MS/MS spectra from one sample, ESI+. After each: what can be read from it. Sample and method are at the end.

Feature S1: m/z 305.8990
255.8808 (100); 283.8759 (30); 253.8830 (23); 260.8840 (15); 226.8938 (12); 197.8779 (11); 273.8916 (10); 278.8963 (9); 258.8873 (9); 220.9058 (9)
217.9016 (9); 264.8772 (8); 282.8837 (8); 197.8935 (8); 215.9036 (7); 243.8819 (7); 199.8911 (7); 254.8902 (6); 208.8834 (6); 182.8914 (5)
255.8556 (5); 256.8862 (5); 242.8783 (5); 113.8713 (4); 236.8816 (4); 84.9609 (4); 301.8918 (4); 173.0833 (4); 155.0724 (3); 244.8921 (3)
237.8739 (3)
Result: Likely inorganic or metal-containing ion. Estimated probability 0.80. RT 11.0 min.

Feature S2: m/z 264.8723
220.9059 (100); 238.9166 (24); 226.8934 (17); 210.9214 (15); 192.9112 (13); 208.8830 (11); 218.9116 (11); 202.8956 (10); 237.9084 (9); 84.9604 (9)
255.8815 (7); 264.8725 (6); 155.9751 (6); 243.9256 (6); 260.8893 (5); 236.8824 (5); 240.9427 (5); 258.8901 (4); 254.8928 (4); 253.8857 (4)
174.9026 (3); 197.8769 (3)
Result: Likely inorganic or metal-containing ion. Estimated probability 0.80. RT 11.0 min.

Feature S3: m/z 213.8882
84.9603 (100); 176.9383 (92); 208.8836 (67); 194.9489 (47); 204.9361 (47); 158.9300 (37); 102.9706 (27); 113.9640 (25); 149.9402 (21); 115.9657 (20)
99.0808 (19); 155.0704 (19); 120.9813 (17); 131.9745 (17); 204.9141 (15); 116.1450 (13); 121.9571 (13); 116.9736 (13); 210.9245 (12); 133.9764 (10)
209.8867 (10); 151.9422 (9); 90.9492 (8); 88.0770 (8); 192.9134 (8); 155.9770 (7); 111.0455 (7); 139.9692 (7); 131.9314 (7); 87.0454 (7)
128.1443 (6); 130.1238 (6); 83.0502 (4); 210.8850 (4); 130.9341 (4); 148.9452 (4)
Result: Likely inorganic or metal-containing ion. Estimated probability 0.80. RT 11.0 min.

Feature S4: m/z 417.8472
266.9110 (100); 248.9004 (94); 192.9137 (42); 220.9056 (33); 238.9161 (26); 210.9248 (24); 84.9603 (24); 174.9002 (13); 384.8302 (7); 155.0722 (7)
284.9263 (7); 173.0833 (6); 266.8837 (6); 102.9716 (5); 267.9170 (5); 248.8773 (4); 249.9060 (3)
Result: Likely inorganic or metal-containing ion. Estimated probability 0.80. RT 11.1 min.

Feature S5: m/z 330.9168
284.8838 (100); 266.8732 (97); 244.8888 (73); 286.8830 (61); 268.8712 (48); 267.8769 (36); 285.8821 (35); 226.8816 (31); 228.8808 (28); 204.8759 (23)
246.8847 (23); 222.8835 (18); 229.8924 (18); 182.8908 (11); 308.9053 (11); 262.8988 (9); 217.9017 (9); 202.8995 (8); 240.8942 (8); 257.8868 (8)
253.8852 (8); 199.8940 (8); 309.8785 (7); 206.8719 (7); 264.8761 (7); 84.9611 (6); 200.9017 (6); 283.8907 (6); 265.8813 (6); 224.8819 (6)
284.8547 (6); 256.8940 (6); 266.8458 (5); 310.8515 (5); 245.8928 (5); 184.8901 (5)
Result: Likely inorganic or metal-containing ion. Estimated probability 0.80. RT 11.0 min.

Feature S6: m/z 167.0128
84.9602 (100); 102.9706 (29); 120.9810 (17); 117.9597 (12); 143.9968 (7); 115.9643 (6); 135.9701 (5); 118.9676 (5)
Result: Likely inorganic or metal-containing ion. Estimated probability 0.80. RT 11.0 min.

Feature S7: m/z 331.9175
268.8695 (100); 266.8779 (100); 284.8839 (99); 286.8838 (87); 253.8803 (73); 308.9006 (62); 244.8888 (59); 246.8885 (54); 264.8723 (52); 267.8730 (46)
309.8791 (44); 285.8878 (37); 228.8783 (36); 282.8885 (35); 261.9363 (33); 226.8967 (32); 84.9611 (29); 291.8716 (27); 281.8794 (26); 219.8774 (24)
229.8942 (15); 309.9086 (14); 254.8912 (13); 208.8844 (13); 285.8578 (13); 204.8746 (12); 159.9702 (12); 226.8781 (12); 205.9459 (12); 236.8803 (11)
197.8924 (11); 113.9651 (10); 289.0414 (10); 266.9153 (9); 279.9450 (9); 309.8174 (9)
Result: Likely inorganic or metal-containing ion. Estimated probability 0.80. RT 11.1 min.

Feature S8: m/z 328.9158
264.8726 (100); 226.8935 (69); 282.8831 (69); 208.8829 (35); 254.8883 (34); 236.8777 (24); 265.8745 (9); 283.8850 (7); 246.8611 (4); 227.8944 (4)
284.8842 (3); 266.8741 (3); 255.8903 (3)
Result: Likely inorganic or metal-containing ion. Estimated probability 0.80. RT 11.1 min.

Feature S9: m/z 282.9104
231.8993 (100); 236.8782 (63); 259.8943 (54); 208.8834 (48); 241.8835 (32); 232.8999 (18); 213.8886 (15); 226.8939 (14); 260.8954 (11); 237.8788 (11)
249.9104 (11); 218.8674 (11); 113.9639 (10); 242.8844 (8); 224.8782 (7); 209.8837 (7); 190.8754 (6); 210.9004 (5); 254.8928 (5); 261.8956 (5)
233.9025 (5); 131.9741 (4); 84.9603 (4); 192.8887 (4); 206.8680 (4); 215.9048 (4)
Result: Likely inorganic or metal-containing ion. Estimated probability 0.80. RT 11.1 min.

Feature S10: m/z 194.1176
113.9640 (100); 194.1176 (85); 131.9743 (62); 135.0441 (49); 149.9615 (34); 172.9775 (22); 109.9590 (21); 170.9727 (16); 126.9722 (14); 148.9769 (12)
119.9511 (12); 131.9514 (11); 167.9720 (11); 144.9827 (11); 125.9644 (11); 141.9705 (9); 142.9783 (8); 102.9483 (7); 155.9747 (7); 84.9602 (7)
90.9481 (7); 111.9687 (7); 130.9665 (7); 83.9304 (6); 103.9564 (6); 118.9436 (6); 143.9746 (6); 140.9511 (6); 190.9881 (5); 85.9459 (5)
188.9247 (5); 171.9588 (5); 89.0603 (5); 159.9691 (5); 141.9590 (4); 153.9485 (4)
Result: Best ion formula, uncertain: C11H16NO2+. Much of the strong signal is not assigned to this ion. RT 11.1 min.

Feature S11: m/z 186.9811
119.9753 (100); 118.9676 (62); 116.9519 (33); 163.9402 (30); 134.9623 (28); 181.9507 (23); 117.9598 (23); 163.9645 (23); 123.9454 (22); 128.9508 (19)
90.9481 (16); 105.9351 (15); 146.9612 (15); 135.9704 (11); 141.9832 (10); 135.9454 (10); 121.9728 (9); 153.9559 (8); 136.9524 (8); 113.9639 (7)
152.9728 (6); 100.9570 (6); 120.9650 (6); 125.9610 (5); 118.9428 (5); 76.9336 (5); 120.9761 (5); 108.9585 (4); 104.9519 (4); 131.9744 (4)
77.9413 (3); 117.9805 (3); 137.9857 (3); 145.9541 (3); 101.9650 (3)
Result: Likely inorganic or metal-containing ion. Estimated probability 0.80. RT 11.0 min.

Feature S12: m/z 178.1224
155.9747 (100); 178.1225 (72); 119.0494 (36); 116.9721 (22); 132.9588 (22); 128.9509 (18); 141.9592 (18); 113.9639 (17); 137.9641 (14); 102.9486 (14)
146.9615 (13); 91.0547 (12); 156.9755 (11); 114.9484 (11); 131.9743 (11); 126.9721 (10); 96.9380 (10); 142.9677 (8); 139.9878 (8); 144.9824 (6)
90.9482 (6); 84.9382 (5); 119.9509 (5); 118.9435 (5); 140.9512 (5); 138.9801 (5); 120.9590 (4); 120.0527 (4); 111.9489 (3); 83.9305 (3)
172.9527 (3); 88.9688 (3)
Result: Best ion formula, uncertain: C11H16NO+. A better scan would help confirm this. Much of the strong signal is not assigned to this ion. RT 11.0 min.

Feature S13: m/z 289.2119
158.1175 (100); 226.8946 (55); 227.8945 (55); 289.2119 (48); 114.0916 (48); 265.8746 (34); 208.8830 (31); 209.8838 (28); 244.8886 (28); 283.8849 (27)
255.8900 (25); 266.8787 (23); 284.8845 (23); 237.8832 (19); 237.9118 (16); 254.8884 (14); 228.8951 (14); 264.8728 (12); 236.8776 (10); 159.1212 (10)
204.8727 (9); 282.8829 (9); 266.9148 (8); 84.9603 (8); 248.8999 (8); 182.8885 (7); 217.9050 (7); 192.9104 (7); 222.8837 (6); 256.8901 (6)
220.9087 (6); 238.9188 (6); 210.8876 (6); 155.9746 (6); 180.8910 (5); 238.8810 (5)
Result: Likely inorganic or metal-containing ion. Estimated probability 0.80. RT 11.2 min.

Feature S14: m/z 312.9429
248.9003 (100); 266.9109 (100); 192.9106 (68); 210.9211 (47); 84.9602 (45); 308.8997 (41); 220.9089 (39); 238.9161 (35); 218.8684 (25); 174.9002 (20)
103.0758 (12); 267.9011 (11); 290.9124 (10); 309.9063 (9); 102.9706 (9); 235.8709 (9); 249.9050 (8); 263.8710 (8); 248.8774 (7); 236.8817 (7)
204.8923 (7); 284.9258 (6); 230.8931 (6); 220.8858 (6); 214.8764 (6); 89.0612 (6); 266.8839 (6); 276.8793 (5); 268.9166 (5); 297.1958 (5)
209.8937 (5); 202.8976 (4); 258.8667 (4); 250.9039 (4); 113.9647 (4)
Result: Likely inorganic or metal-containing ion. Estimated probability 0.80. RT 11.1 min.

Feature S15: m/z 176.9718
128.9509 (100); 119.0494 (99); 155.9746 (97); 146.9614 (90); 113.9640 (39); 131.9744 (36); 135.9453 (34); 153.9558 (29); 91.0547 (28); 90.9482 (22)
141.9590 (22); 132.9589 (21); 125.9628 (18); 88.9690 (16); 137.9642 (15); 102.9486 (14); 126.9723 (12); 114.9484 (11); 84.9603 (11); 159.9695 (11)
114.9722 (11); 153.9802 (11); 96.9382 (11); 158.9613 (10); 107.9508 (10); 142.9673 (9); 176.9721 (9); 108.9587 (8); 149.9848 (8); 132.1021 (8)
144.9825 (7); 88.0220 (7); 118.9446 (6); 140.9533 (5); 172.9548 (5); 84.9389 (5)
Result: Likely inorganic or metal-containing ion. Estimated probability 0.80. RT 11.1 min.

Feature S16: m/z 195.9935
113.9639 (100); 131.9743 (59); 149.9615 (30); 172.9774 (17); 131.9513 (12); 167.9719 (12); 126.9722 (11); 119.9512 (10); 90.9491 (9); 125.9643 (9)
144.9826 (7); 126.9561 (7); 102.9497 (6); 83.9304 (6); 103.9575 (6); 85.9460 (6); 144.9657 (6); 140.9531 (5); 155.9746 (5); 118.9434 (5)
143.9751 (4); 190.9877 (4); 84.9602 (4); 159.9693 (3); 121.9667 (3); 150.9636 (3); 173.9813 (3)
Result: Likely inorganic or metal-containing ion. Estimated probability 0.80. RT 11.1 min.

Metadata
Source: Homo sapiens
Instrument: Q Exactive
Study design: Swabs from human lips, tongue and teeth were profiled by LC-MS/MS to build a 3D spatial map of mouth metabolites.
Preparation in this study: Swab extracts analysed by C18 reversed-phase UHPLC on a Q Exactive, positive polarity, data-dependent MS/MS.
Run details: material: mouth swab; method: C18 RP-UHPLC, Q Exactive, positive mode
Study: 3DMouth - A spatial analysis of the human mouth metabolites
Tags: Human, Swab, Mouth, Teeth
Accession: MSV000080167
